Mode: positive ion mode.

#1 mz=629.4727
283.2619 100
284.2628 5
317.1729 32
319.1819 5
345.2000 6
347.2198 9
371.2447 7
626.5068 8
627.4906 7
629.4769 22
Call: Best ion formula, uncertain: C39H65O6+. This scan alone may not settle the call. RT = 707 s.
Peak assignments: 629.4769 C39H65O6+ (precursor); 347.2198 C21H31O4+; 317.1729 C19H25O4+; 283.2619 C18H35O2+

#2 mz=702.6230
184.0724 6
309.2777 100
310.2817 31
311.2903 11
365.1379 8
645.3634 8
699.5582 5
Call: Best ion formula, uncertain: C41H84NO7+. RT = 705 s.
Peak assignments: 309.2777 C20H37O2+

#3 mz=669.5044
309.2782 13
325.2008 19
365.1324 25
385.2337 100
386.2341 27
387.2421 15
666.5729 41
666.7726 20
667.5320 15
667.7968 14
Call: Best ion formula, uncertain: C42H69O6+. This scan alone may not settle the call. RT = 719 s

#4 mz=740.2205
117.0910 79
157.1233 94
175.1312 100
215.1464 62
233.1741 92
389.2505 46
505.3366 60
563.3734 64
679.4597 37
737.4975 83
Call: Low-mass fragments fit 117.0910 C6H13O2+. RT = 708 s

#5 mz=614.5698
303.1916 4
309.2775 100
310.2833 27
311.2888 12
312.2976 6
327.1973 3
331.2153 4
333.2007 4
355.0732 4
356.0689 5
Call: Ion C37H76NO5+, likely [M+NH4]+ of C37H72O5; structure open. RT = 739 s.
Peak assignments: 309.2775 C20H37O2+

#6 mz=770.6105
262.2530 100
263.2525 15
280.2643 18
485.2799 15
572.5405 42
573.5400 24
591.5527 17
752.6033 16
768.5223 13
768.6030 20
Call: Probably HexCer 38:2;O3, C44H83NO9, as [M+H]+. RT = 712 s.
Peak assignments: 752.6033 C44H82NO8+ (loss of H2O); 573.5400 C42H69+; 572.5405 C38H70NO2+; 262.2530 C18H32N+

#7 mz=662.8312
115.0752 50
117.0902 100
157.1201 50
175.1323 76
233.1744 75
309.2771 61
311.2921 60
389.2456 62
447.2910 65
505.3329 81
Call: Low-mass fragments fit 115.0752 C6H11O2+. RT = 730 s

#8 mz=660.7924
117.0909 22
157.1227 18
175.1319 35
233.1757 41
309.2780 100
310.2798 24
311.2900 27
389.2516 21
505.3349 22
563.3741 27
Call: Low-mass fragments fit 157.1227 C9H17O2+, 117.0909 C6H13O2+. RT = 737 s

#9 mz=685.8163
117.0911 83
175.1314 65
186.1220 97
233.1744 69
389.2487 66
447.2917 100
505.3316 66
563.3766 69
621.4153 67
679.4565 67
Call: Low-mass fragments fit 117.0911 C6H13O2+. RT = 767 s

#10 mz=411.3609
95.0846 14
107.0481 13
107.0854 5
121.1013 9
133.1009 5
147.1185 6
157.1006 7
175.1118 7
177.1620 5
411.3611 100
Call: The ion is C29H47O+. RT = 706 s

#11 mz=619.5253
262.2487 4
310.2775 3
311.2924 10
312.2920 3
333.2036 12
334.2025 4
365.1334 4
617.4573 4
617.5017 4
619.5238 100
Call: Unknown. RT = 742 s

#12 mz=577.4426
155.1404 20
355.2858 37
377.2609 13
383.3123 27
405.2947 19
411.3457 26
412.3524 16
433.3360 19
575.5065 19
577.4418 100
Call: The ion is C33H62NaO6+. This scan alone may not settle the call. RT = 760 s

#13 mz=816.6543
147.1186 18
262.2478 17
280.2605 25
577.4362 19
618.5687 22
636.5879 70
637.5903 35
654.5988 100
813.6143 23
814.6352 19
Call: Probably HexCer 40:1;O4, C46H89NO10, as [M+H]+. RT = 763 s.
Peak assignments: 654.5988 C40H80NO5+; 637.5903 C44H77O2+; 636.5879 C40H78NO4+; 618.5687 C44H74O+•

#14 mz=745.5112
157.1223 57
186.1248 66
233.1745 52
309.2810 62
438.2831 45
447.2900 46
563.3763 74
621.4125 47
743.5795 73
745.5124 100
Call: Low-mass fragments fit 157.1223 C9H17O2+. RT = 715 s

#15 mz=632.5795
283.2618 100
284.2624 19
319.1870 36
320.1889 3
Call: Tentatively CCCCCCCCCCCCCCCC(=O)OCCOCCOCCOCCOCCCCCCCCCCCCC or a related isomer (C37H74O6, [M+NH4]+). Likely class: Fatty Acyls. RT = 727 s.
Possible structures for C37H74O6 [M+NH4]+ (probability): CCCCCCCCCCCCCCCC(=O)OCCOCCOCCOCCOCCCCCCCCCCCCC 0.39; something else 0.61
Peak assignments: 283.2618 C18H35O2+

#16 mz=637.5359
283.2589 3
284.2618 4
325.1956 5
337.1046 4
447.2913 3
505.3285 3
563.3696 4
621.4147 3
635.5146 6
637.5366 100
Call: Best ion formula, uncertain: C39H73O6+. This scan alone may not settle the call. RT = 709 s

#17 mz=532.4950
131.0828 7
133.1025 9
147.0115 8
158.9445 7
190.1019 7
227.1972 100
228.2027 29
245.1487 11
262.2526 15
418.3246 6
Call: The ion is C31H66NO5+. This scan alone may not settle the call. Some main peaks are unassigned, so the spectrum may be mixed. RT = 703 s

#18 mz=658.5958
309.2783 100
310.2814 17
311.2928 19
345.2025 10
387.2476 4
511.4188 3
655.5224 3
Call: Best ion formula, uncertain: C39H80NO6+. RT = 713 s.
Possible structures for C39H76O6 [M+NH4]+ (probability): CCCCCCCCC=CCCCCCCCC(=O)OCCOCCOCCOCCOCCCCCCCCCCCCC (in silico) 0.15; something else 0.85
Peak assignments: 311.2928 C20H39O2+; 309.2783 C20H37O2+

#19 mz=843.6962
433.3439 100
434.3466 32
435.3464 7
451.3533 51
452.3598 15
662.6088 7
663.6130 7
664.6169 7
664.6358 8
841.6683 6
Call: Best ion formula, uncertain: C58H92NaO2+. RT = 706 s.
Peak assignments: 452.3598 C29H49NaO2+•

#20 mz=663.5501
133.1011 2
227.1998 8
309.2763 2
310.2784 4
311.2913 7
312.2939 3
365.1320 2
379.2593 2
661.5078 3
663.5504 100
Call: Best ion formula, uncertain: C41H75O6+. This scan alone may not settle the call. RT = 703 s

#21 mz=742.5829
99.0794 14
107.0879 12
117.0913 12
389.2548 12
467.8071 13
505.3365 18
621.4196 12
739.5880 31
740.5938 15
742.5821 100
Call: Low-mass fragments fit 117.0913 C6H13O2+. RT = 740 s

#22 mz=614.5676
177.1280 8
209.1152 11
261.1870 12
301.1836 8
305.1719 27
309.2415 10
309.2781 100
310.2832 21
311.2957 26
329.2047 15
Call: Best ion formula, uncertain: C37H76NO5+. This scan alone may not settle the call. RT = 710 s

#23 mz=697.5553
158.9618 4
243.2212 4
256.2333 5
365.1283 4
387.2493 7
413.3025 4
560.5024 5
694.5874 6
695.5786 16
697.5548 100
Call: Unknown. RT = 748 s

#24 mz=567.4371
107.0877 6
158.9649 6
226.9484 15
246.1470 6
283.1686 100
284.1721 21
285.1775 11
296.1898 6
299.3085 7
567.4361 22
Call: Best ion formula, uncertain: C37H59O4+. This scan alone may not settle the call. RT = 705 s.
Peak assignments: 567.4361 C37H59O4+ (precursor); 283.1686 C19H23O2+

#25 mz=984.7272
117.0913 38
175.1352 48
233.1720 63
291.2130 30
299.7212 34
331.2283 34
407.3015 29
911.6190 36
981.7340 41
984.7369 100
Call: Low-mass fragments fit 117.0913 C6H13O2+. RT = 724 s

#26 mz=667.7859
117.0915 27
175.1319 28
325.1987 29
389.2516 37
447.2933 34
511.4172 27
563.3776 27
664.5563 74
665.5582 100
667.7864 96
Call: No confident match or formula. RT = 725 s

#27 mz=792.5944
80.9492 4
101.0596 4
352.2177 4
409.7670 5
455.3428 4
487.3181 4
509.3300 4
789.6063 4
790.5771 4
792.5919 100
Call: The ion is C44H83NNaO9+. Another ion of the same compound would help confirm this. RT = 713 s

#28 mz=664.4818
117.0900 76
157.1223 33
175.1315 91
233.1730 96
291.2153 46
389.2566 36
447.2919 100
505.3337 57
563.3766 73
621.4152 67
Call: Low-mass fragments fit 157.1223 C9H17O2+. RT = 728 s

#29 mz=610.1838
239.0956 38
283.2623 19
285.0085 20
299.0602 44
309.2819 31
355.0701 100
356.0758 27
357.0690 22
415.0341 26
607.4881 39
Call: Reads as siloxane background ion. This scan alone may not settle the call. RT = 738 s

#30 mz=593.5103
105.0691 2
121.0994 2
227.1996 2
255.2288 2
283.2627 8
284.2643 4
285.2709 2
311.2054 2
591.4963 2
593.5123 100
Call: Best ion formula, uncertain: C35H70NaO5+. Another ion of the same compound would help confirm this. RT = 737 s

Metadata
Sample origin: Homo sapiens
MS platform: maXis
Study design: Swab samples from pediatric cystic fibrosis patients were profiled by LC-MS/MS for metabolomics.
Method: maXis LC-MS/MS
Clinical group: pediatric cystic fibrosis
Project: Pediatric CF samples
Keywords: Cystic fibrosis, pediatric
